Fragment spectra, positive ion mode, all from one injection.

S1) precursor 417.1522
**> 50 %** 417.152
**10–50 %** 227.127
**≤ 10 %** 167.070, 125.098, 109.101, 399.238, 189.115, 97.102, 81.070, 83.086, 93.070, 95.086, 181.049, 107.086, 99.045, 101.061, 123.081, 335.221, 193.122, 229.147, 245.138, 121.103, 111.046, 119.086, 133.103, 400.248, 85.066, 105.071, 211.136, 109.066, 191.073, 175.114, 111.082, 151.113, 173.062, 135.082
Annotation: Composition C20H26NaO8+; not identified further. Another ion of the same compound would help confirm this. Eluted at 4.4 min.

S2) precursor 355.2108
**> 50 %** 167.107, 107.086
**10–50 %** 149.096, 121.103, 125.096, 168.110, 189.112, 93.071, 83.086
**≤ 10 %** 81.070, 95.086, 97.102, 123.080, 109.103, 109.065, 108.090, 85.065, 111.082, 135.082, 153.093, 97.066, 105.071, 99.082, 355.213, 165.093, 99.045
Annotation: Ion C19H31O6+, likely [M+H]+ of C19H30O6; structure open. Eluted at 4.4 min.
Assigned peaks: 81.070 C6H9+ | 83.086 C6H11+ | 85.065 C5H9O+ | 95.086 C7H11+ | 97.102 C7H13+ | 107.086 C8H11+ | 109.065 C7H9O+ | 149.096 C10H13O+ | 167.107 C10H15O2+ | 189.112 C9H17O4+ | 355.213 C19H31O6+ precursor

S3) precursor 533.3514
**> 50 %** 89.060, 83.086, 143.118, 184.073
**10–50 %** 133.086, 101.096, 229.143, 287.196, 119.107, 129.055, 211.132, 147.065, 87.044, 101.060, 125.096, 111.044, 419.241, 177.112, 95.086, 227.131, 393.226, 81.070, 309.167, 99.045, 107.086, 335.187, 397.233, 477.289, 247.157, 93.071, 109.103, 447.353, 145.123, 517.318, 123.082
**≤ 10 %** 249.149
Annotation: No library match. Formula: undetermined. Precursor loses C4H8 to 477.289, C3H2O3 to 447.353. Low-mass fragments fit 129.055 C6H9O3+, 119.107 C6H15O2+, 111.044 C6H7O2+, 107.086 C8H11+, 101.096 C6H13O+, 101.060 C5H9O2+, 99.045 C5H7O2+, 95.086 C7H11+, 89.060 C4H9O2+, 87.044 C4H7O2+, 83.086 C6H11+, 81.070 C6H9+. Commonly read as 89.060 (polyethylene glycol unit), though other structures fit. Eluted at 4.4 min.

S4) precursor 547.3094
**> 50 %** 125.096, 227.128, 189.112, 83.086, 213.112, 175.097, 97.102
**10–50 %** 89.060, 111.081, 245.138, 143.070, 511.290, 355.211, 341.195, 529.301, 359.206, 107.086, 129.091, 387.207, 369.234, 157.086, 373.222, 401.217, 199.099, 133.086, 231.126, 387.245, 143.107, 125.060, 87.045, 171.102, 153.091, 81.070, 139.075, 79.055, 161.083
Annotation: Tentative composition C27H47O11+. Eluted at 4.5 min.
Assigned peaks: 79.055 C6H7+ | 81.070 C6H9+ | 83.086 C6H11+ | 87.045 C4H7O2+ | 89.060 C4H9O2+ | 97.102 C7H13+ | 107.086 C8H11+ | 111.081 C7H11O+ | 125.060 C7H9O2+ | 129.091 C7H13O2+ | 139.075 C8H11O2+ | 143.070 C7H11O3+ | 143.107 C8H15O2+ | 153.091 C9H13O2+ | 157.086 C8H13O3+ | 171.102 C9H15O3+ | 175.097 C8H15O4+ | 189.112 C9H17O4+ | 213.112 C11H17O4+ | 227.128 C12H19O4+ | 245.138 C12H21O5+ | 341.195 C18H29O6+ | 355.211 C19H31O6+ | 359.206 C18H31O7+ | 373.222 C19H33O7+ | 401.217 C20H33O8+ | 511.290 C27H43O9+ (2 H2O lost) | 529.301 C27H45O10+ (H2O lost)

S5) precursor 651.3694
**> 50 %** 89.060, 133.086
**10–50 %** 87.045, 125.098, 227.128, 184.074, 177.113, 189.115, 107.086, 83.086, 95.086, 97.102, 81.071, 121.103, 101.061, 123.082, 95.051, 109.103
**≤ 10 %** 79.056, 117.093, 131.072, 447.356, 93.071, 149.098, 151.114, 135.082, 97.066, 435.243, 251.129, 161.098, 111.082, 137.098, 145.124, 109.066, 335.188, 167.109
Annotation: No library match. Formula: undetermined. Low-mass fragments fit 107.086 C8H11+, 97.102 C7H13+, 95.086 C7H11+, 89.060 C4H9O2+, 87.045 C4H7O2+, 83.086 C6H11+. Commonly read as 89.060 (polyethylene glycol unit), though other structures fit. Eluted at 4.5 min.

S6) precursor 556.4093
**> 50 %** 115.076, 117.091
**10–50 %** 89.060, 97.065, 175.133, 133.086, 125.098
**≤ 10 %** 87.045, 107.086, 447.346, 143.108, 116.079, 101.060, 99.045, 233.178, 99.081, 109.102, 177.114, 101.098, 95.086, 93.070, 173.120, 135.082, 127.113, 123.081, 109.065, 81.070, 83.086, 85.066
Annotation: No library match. Formula: undetermined. Low-mass fragments fit 117.091 C6H13O2+, 115.076 C6H11O2+, 109.102 C8H13+, 107.086 C8H11+, 101.060 C5H9O2+, 99.081 C6H11O+, 99.045 C5H7O2+, 97.065 C6H9O+, 95.086 C7H11+, 93.070 C7H9+, 89.060 C4H9O2+, 87.045 C4H7O2+. Commonly read as 89.060 (polyethylene glycol unit), though other structures fit. Eluted at 4.4 min.

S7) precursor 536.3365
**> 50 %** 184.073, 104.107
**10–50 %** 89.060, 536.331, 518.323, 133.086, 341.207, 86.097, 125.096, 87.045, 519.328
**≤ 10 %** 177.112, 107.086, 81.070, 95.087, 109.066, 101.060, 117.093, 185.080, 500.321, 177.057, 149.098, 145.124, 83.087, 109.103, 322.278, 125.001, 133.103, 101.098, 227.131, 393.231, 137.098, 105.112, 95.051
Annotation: Tentatively the lipid LPC 18:2;O (C26H50NO8P, [M+H]+). A better scan would help confirm this. Eluted at 4.4 min.
Assigned peaks: 81.070 C6H9+ | 86.097 C5H12N+ | 87.045 C4H7O2+ | 89.060 C4H9O2+ | 101.060 C5H9O2+ | 104.107 C5H14NO+ | 107.086 C8H11+ | 177.112 C8H17O4+ | 184.073 C5H15NO4P+ | 518.323 C26H49NO7P+ (H2O lost) | 536.331 C26H51NO8P+ precursor

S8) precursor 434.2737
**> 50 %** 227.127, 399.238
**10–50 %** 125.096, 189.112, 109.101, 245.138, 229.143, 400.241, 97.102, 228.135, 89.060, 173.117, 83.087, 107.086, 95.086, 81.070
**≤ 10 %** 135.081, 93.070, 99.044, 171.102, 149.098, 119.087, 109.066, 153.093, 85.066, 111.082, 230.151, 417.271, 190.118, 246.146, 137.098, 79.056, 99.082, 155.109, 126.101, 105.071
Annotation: Ion C21H40NO8+, likely [M+NH4]+ of C21H36O8; structure open. Eluted at 4.4 min.
Assigned peaks: 81.070 C6H9+ | 89.060 C4H9O2+ | 93.070 C7H9+ | 95.086 C7H11+ | 97.102 C7H13+ | 99.044 C5H7O2+ | 107.086 C8H11+ | 109.101 C8H13+ | 135.081 C9H11O+ | 171.102 C9H15O3+ | 173.117 C9H17O3+ | 189.112 C9H17O4+ | 227.127 C12H19O4+ | 229.143 C12H21O4+ | 399.238 C21H35O7+ (H2O + NH3 lost)

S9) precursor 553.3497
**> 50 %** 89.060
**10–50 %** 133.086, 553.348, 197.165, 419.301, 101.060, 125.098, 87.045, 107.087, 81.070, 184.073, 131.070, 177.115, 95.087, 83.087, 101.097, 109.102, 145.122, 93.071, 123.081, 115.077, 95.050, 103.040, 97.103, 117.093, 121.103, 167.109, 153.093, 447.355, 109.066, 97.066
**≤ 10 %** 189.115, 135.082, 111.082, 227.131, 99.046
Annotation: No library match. Formula: undetermined. Low-mass fragments fit 145.122 C8H17O2+, 131.070 C6H11O3+, 109.102 C8H13+, 101.097 C6H13O+, 101.060 C5H9O2+, 95.050 C6H7O+, 89.060 C4H9O2+, 87.045 C4H7O2+, 81.070 C6H9+. Commonly read as 89.060 (polyethylene glycol unit), though other structures fit. Eluted at 4.4 min.

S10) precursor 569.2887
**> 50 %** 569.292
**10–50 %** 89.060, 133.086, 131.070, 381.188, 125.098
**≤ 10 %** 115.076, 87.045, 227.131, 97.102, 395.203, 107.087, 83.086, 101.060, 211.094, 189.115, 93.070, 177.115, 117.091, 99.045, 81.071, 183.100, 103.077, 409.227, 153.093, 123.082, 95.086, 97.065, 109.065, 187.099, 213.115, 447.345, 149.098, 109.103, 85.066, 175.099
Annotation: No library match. Formula: undetermined. Low-mass fragments fit 131.070 C6H11O3+, 117.091 C6H13O2+, 115.076 C6H11O2+, 109.065 C7H9O+, 101.060 C5H9O2+, 99.045 C5H7O2+, 97.102 C7H13+, 97.065 C6H9O+, 95.086 C7H11+, 93.070 C7H9+, 89.060 C4H9O2+, 87.045 C4H7O2+, 83.086 C6H11+. Commonly read as 89.060 (polyethylene glycol unit), though other structures fit. Eluted at 4.5 min.

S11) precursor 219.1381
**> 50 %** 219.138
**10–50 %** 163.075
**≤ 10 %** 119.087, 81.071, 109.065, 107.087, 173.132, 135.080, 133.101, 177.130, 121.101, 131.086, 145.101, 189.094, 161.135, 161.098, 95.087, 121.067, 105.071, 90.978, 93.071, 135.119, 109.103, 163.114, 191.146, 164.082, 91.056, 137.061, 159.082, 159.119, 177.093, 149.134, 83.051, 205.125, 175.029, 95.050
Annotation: Composition C14H19O2+; not identified further. A better scan would help confirm this. Eluted at 4.4 min.

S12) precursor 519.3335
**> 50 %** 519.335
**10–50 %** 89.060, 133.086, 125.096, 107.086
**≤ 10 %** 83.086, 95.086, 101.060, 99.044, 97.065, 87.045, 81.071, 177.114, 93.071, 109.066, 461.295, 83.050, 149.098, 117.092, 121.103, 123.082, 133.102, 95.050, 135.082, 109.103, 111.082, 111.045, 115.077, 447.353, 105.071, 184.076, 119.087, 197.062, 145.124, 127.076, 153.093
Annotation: Tentative composition C30H47O7+. Eluted at 4.4 min.
Assigned peaks: 81.071 C6H9+ | 83.086 C6H11+ | 87.045 C4H7O2+ | 95.050 C6H7O+ | 95.086 C7H11+ | 97.065 C6H9O+ | 99.044 C5H7O2+ | 101.060 C5H9O2+ | 107.086 C8H11+ | 109.066 C7H9O+ | 111.045 C6H7O2+ | 127.076 C7H11O2+ | 145.124 C8H17O2+ | 519.335 C30H47O7+ precursor

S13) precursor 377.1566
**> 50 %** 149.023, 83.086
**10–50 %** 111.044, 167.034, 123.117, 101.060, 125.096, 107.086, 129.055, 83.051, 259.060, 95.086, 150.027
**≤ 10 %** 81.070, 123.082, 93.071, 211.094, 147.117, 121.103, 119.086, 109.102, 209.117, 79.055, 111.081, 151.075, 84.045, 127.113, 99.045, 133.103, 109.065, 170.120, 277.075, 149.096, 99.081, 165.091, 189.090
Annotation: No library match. Formula: undetermined. Low-mass fragments fit 147.117 C11H15+, 129.055 C6H9O3+, 123.117 C9H15+, 119.086 C9H11+, 111.081 C7H11O+, 111.044 C6H7O2+, 109.102 C8H13+, 109.065 C7H9O+, 107.086 C8H11+, 101.060 C5H9O2+, 99.081 C6H11O+, 99.045 C5H7O2+, 95.086 C7H11+, 93.071 C7H9+, 84.045 C4H6NO+, 83.086 C6H11+, 81.070 C6H9+, 79.055 C6H7+. Eluted at 4.4 min.

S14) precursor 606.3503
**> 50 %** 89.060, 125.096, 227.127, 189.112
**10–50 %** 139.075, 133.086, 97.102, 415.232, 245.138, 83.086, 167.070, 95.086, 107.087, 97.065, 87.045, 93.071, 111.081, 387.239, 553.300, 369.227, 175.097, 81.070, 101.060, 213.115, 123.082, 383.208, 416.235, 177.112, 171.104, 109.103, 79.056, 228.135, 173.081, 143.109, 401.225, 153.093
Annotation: Tentative composition C29H52NO12+. Eluted at 4.4 min.
Assigned peaks: 81.070 C6H9+ | 83.086 C6H11+ | 87.045 C4H7O2+ | 89.060 C4H9O2+ | 95.086 C7H11+ | 97.065 C6H9O+ | 97.102 C7H13+ | 101.060 C5H9O2+ | 111.081 C7H11O+ | 139.075 C8H11O2+ | 167.070 C9H11O3+ | 171.104 C12H13N+• | 173.081 C8H13O4+ | 175.097 C8H15O4+ | 177.112 C8H17O4+ | 189.112 C9H17O4+ | 213.115 C14H15NO+• | 245.138 C12H21O5+ | 369.227 C20H33O6+ | 383.208 C20H31O7+ | 387.239 C20H35O7+ | 415.232 C21H35O8+ | 553.300 C29H45O10+ (2 H2O + NH3 lost)

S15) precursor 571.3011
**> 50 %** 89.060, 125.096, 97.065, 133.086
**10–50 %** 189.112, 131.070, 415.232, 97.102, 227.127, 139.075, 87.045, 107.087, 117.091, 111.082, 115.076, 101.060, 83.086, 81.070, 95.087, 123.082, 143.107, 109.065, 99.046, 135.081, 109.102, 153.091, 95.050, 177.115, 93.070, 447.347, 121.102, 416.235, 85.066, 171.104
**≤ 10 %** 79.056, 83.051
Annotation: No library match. Tentative formulas, best first: C31H43N2O8+ 0.45. Low-mass fragments fit 143.107 C8H15O2+, 135.081 C9H11O+, 131.070 C6H11O3+, 121.102 C9H13+, 117.091 C6H13O2+, 115.076 C6H11O2+, 109.102 C8H13+, 109.065 C7H9O+, 101.060 C5H9O2+, 97.102 C7H13+, 97.065 C6H9O+, 95.050 C6H7O+, 93.070 C7H9+, 89.060 C4H9O2+, 87.045 C4H7O2+, 83.086 C6H11+, 81.070 C6H9+. Commonly read as 89.060 (polyethylene glycol unit), though other structures fit. Eluted at 4.4 min.

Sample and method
Source given for the study: environmental samples
Acquired on: Q Exactive
Study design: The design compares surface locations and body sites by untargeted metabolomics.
Preparation in this study: Swab extracts analysed by LC-MS/MS on a Q Exactive.
Sample: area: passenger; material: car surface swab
Study: MS Human habitat Group 3
Repository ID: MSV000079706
